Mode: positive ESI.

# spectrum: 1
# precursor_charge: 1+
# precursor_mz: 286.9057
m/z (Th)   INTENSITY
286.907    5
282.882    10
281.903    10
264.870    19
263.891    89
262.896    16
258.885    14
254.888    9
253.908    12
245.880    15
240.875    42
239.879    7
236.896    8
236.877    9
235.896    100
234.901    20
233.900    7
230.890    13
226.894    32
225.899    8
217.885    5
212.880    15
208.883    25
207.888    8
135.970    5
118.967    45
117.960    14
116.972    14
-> Likely inorganic or metal-containing ion. (p = 0.80). tR 8.2 min.

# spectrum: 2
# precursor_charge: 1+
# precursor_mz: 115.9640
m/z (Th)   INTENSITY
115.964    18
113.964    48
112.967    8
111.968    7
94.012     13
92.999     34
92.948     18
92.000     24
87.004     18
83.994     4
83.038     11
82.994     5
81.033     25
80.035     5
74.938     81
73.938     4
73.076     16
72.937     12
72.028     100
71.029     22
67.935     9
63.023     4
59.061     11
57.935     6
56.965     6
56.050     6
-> Reads as nickel adduct ion (NiC2H4NO+). This scan alone may not settle the call. (p = 0.76). tR 8.2 min.

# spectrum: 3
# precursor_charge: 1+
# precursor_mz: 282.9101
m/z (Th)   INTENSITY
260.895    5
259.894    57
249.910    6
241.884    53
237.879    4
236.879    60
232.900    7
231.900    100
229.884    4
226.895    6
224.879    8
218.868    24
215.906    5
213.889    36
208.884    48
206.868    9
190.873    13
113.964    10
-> Likely inorganic or metal-containing ion. (p = 0.80). tR 8.2 min.

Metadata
MS platform: Q Exactive
Run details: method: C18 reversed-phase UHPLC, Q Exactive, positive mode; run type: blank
Dataset: EMP 500 Metabolomics
Tags: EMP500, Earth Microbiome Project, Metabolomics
